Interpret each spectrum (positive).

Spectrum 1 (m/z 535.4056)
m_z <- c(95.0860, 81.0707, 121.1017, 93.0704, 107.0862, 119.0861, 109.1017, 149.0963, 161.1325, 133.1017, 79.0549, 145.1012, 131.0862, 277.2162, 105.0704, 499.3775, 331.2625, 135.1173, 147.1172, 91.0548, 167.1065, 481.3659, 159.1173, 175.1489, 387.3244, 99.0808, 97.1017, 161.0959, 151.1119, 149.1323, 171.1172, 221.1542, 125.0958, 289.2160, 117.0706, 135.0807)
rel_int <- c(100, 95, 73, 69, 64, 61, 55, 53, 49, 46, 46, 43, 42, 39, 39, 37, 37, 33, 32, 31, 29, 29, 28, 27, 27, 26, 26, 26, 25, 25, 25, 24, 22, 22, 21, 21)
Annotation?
By mass alone: 171.1172 C13H15+, 161.1325 C12H17+, 159.1173 C12H15+, 149.1323 C11H17+, 147.1172 C11H15+, 145.1012 C11H13+, 135.1173 C10H15+, 135.0807 C9H11O+, 133.1017 C10H13+, 131.0862 C10H11+, 121.1017 C9H13+, 119.0861 C9H11+, 117.0706 C9H9+, 109.1017 C8H13+, 107.0862 C8H11+, 105.0704 C8H9+, 99.0808 C6H11O+, 97.1017 C7H13+, 95.0860 C7H11+, 93.0704 C7H9+, 91.0548 C7H7+, 81.0707 C6H9+, 79.0549 C6H7+. It comes off at 10.0 min.

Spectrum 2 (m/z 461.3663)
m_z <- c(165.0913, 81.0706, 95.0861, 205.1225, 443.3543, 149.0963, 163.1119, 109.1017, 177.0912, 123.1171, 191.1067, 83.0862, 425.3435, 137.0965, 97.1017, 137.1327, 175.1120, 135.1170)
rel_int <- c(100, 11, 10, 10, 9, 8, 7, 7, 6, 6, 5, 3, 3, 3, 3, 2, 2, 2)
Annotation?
Tentative formulas, best first: C26H53O4S+, score 0.67. Top candidate: [M+H]+ of C26H52O4S. Under C26H53O4S+: main product ions: 165.0913 C10H13O2+, 163.1119 C11H15O+, 149.0963 C10H13O+, 123.1171 C9H15+, 109.1017 C8H13+, 95.0861 C7H11+, 81.0706 C6H9+. It comes off at 10.0 min.

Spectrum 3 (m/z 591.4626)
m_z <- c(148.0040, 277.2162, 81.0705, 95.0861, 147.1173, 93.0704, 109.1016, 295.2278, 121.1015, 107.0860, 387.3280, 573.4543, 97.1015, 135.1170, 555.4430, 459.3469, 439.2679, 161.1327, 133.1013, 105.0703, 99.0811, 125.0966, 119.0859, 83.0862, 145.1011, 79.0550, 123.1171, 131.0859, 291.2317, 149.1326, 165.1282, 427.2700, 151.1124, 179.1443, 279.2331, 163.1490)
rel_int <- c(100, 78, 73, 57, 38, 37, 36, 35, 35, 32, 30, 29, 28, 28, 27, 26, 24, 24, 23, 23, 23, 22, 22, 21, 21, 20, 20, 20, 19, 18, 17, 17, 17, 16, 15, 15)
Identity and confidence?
Ion formula probably C36H63O6+. Estimated probability 0.56. It comes off at 10.1 min.
Assigned peaks: 573.4543: C36H61O5+; 555.4430: C36H59O4+; 459.3469: C29H47O4+; 387.3280: C26H43O2+; 295.2278: C18H31O3+; 291.2317: C19H31O2+; 279.2331: C18H31O2+; 277.2162: C18H29O2+; 179.1443: C12H19O+; 165.1282: C11H17O+; 163.1490: C12H19+; 161.1327: C12H17+; 151.1124: C10H15O+; 149.1326: C11H17+; 147.1173: C11H15+; 145.1011: C11H13+; 135.1170: C10H15+; 133.1013: C10H13+; 131.0859: C10H11+; 125.0966: C8H13O+; 123.1171: C9H15+; 121.1015: C9H13+; 119.0859: C9H11+; 109.1016: C8H13+; 107.0860: C8H11+; 105.0703: C8H9+; 99.0811: C6H11O+; 97.1015: C7H13+; 95.0861: C7H11+; 93.0704: C7H9+; 83.0862: C6H11+; 81.0705: C6H9+; 79.0550: C6H7+

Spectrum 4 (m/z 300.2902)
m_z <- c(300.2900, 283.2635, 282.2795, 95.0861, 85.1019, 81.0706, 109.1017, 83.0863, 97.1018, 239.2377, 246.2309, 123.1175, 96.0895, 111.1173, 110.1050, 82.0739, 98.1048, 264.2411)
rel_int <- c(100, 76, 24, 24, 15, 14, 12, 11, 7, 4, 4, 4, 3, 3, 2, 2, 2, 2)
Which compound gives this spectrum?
Likely Palmitoylethanolamide, CCCCCCCCCCCCCCCC(=O)NCCO or a close isomer (C18H37NO2, [M+H]+). Class: Organonitrogen compounds. Estimated probability 0.76. It comes off at 10.1 min.
Possible structures for C18H37NO2 [M+H]+ (probability): Palmitoylethanolamide, CCCCCCCCCCCCCCCC(=O)NCCO, p=0.76; 2-aminoethyl hexadecanoate, CCCCCCCCCCCCCCCC(=O)OCCN, p=0.04; something else, p=0.20
Assigned peaks: 300.2900: precursor; 283.2635: C18H35O2+; 282.2795: C18H36NO+; 239.2377: C16H31O+; 123.1175: C9H15+; 109.1017: C8H13+; 97.1018: C7H13+; 95.0861: C7H11+; 85.1019: C6H13+; 83.0863: C6H11+; 81.0706: C6H9+

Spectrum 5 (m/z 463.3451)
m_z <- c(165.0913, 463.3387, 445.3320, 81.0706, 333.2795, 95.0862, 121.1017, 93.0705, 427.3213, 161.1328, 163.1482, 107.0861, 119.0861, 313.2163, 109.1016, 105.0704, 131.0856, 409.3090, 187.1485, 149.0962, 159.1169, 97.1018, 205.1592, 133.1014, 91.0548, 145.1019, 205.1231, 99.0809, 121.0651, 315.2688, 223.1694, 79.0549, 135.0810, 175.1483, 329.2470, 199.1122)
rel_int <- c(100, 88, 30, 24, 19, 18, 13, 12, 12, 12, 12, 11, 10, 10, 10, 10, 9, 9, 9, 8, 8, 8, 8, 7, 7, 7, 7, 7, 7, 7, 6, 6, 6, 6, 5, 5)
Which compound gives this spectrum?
Tentative formulas, best first: C28H48ClN2O+, score 0.09. By mass alone: 163.1482 C12H19+, 161.1328 C12H17+, 159.1169 C12H15+, 145.1019 C11H13+, 135.0810 C9H11O+, 133.1014 C10H13+, 131.0856 C10H11+, 121.1017 C9H13+, 121.0651 C8H9O+, 119.0861 C9H11+, 109.1016 C8H13+, 107.0861 C8H11+, 105.0704 C8H9+, 99.0809 C6H11O+, 97.1018 C7H13+, 95.0862 C7H11+, 93.0705 C7H9+, 91.0548 C7H7+, 81.0706 C6H9+, 79.0549 C6H7+. It comes off at 10.2 min.

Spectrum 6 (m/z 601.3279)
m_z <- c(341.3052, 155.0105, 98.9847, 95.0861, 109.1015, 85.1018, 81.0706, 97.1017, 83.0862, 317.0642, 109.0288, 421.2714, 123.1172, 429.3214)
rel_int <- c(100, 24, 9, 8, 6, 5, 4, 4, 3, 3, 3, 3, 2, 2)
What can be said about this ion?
Tentative formulas, best first: C27H55O10P2+, score 0.12. By mass alone: 109.1015 C8H13+, 95.0861 C7H11+, 85.1018 C6H13+. It comes off at 9.9 min.

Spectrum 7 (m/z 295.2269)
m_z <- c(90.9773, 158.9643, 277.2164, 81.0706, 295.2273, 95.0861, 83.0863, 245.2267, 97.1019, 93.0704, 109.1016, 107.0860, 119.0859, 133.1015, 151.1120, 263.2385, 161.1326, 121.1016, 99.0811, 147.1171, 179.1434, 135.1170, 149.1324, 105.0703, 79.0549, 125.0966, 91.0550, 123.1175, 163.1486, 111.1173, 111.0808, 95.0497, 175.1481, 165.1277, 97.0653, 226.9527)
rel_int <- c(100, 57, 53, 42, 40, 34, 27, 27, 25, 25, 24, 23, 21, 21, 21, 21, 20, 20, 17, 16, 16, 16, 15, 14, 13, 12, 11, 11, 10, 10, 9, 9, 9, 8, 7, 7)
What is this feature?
Composition C18H31O3+; not identified further. Estimated probability 1.00. It comes off at 10.3 min.
Assigned peaks: 295.2273: precursor; 277.2164: C18H29O2+; 179.1434: C12H19O+; 175.1481: C13H19+; 165.1277: C11H17O+; 163.1486: C12H19+; 161.1326: C12H17+; 151.1120: C10H15O+; 149.1324: C11H17+; 147.1171: C11H15+; 135.1170: C10H15+; 133.1015: C10H13+; 125.0966: C8H13O+; 123.1175: C9H15+; 121.1016: C9H13+; 119.0859: C9H11+; 111.1173: C8H15+; 111.0808: C7H11O+; 109.1016: C8H13+; 107.0860: C8H11+; 105.0703: C8H9+; 99.0811: C6H11O+; 97.1019: C7H13+; 97.0653: C6H9O+; 95.0861: C7H11+; 95.0497: C6H7O+; 93.0704: C7H9+; 91.0550: C7H7+; 83.0863: C6H11+; 81.0706: C6H9+; 79.0549: C6H7+

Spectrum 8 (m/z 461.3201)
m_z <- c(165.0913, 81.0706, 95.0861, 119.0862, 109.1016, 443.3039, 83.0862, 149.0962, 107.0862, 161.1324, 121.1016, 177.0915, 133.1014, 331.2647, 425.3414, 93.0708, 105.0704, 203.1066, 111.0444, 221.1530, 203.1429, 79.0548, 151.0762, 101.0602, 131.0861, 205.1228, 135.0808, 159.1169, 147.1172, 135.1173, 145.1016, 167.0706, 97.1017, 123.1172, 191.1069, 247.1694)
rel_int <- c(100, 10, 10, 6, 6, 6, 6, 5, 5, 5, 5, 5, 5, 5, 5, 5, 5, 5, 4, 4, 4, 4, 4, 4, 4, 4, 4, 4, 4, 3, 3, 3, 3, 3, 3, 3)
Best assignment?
By mass alone: 161.1324 C12H17+, 121.1016 C9H13+, 119.0862 C9H11+, 109.1016 C8H13+, 107.0862 C8H11+, 95.0861 C7H11+, 83.0862 C6H11+, 81.0706 C6H9+. It comes off at 9.9 min.

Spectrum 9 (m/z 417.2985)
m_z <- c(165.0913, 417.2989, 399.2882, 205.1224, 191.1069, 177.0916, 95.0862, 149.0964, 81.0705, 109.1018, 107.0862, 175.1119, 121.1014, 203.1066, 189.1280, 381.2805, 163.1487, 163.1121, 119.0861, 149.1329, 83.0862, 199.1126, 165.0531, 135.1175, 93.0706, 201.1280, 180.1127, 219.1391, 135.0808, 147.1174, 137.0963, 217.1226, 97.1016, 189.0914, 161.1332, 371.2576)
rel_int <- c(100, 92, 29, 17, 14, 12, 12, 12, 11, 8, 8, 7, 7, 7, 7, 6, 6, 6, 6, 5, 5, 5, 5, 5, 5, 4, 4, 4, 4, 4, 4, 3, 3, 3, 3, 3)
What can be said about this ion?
Ion C26H41O4+, likely [M+H]+ of C26H40O4; structure open. Class: Prenol lipids. Estimated probability 0.85. It comes off at 10.3 min.
Possible structures for C26H40O4 [M+H]+ (probability): CC(=CCCCCC(C)C(=O)O)CCCC1(C)CCc2c(C)c(O)c(C)c(C)c2O1, p=0.08; CC(=CCCC(C)CCCC1(C)CCc2c(C)c(O)c(C)c(C)c2O1)CCC(=O)O (in silico), p=0.05; something else, p=0.87
Assigned peaks: 417.2989: precursor; 381.2805: C26H37O2+; 219.1391: C14H19O2+; 205.1224: C13H17O2+; 203.1066: C13H15O2+; 201.1280: C14H17O+; 199.1126: C14H15O+; 191.1069: C12H15O2+; 189.1280: C13H17O+; 177.0916: C11H13O2+; 175.1119: C12H15O+; 165.0913: C10H13O2+; 163.1487: C12H19+; 163.1121: C11H15O+; 149.1329: C11H17+; 149.0964: C10H13O+; 135.1175: C10H15+; 121.1014: C9H13+; 119.0861: C9H11+; 109.1018: C8H13+; 107.0862: C8H11+; 95.0862: C7H11+; 93.0706: C7H9+; 83.0862: C6H11+; 81.0705: C6H9+

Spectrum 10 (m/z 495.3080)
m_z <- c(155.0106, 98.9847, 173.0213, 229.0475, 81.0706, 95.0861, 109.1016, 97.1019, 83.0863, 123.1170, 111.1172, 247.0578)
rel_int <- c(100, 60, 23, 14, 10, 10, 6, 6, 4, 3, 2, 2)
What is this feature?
Ion C24H48O8P+, likely [M+H]+ of C24H47O8P; structure open. Class: Glycerophospholipids. Estimated probability 0.99. It comes off at 10.0 min.
Assigned peaks: 229.0475: C6H14O7P+; 173.0213: C3H10O6P+; 155.0106: C3H8O5P+; 109.1016: C8H13+; 98.9847: H4O4P+; 97.1019: C7H13+; 95.0861: C7H11+; 83.0863: C6H11+; 81.0706: C6H9+

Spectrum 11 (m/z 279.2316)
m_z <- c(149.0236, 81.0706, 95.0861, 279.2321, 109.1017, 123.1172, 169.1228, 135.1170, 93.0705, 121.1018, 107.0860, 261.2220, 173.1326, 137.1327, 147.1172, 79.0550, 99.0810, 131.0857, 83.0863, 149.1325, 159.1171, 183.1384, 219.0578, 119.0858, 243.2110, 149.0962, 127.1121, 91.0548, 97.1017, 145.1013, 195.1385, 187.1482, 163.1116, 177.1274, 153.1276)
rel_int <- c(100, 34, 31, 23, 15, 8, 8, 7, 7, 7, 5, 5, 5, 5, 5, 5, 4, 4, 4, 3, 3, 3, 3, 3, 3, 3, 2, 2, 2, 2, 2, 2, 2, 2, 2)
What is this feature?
Composition C18H31O2+; not identified further. It comes off at 9.9 min.

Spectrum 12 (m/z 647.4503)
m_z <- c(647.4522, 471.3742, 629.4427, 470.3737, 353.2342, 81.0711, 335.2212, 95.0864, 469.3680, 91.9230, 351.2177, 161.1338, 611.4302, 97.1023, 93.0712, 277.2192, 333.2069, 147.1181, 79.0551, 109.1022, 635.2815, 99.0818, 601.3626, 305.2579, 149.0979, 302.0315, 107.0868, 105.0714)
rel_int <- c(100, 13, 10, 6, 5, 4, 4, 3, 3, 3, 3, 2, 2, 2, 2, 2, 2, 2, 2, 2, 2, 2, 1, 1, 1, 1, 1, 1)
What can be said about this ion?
Losses from the precursor: H2O to 629.4427, 2 H2O to 611.4302. By mass alone: 109.1022 C8H13+, 95.0864 C7H11+, 79.0551 C6H7+. It comes off at 10.0 min.

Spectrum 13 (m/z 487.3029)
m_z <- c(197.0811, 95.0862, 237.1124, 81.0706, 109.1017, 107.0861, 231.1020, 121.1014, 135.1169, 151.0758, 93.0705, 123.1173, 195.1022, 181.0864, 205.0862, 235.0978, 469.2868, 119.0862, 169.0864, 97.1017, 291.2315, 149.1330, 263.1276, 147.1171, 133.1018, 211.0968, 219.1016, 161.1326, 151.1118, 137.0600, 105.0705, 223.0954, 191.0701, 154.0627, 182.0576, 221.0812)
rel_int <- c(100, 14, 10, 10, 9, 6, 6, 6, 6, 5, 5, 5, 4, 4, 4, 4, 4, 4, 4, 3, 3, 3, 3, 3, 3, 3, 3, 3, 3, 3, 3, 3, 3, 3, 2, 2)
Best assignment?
Tentative formulas, best first: C24H43N2O8+, score 0.18. By mass alone: 135.1169 C10H15+, 121.1014 C9H13+, 109.1017 C8H13+, 107.0861 C8H11+, 95.0862 C7H11+, 81.0706 C6H9+. It comes off at 10.3 min.

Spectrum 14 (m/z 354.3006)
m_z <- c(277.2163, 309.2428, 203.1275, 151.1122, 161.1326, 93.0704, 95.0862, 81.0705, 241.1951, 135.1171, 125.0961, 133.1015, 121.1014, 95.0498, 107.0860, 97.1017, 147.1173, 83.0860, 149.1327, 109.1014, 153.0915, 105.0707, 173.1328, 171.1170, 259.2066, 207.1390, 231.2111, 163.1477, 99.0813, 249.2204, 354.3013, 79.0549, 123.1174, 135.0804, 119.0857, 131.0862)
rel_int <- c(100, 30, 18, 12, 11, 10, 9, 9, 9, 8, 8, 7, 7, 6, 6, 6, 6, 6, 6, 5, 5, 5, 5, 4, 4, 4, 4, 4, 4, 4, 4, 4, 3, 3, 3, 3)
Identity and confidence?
Tentatively the lipid FA 21:3;O (C21H36O3, [M+NH4]+). Estimated probability 0.61. It comes off at 10.3 min.
Assigned peaks: 354.3013: precursor; 309.2428: C19H33O3+; 277.2163: C18H29O2+; 259.2066: C18H27O+; 241.1951: C18H25+; 173.1328: C13H17+; 171.1170: C13H15+; 161.1326: C12H17+; 153.0915: C9H13O2+; 151.1122: C10H15O+; 149.1327: C11H17+; 147.1173: C11H15+; 135.1171: C10H15+; 133.1015: C10H13+; 125.0961: C8H13O+; 121.1014: C9H13+; 109.1014: C8H13+; 107.0860: C8H11+; 105.0707: C8H9+; 97.1017: C7H13+; 95.0862: C7H11+; 95.0498: C6H7O+; 93.0704: C7H9+; 83.0860: C6H11+; 81.0705: C6H9+

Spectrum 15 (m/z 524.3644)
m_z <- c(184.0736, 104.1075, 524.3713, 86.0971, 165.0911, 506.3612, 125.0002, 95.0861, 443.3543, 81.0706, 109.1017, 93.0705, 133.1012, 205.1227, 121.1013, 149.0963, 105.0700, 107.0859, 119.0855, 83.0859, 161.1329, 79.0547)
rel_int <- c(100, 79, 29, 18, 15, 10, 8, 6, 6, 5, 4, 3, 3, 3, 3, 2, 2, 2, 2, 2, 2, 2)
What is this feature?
By mass alone: 104.1075 C5H14NO+, 95.0861 C7H11+, 86.0971 C5H12N+, 81.0706 C6H9+. It comes off at 10.1 min.

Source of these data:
Species: Mus musculus
Mass spectrometer: Q Exactive
Preparation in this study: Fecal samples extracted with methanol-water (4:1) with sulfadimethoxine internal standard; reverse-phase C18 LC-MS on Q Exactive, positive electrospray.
Health: healthy
Method: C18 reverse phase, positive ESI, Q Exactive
Extract: methanol-water (4:1)
Material: feces
Data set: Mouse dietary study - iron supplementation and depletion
Keywords: Dietary study, iron, metals
